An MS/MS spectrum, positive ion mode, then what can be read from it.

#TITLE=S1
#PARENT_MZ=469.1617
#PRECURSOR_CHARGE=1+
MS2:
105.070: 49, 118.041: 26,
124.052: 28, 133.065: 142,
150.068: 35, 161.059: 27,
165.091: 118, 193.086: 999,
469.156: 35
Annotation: Formula candidates: C22H30O9P+ (91% of fragment height); C24H25N2O8+ (85% of fragment height); C27H26NaO6+ (91% of fragment height). It comes off at 11.5 min.

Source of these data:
Mass spectrometer: Q Exactive
Preparation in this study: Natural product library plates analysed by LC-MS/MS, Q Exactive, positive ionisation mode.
Material: natural product library plate
Method: Q Exactive, positive mode
Data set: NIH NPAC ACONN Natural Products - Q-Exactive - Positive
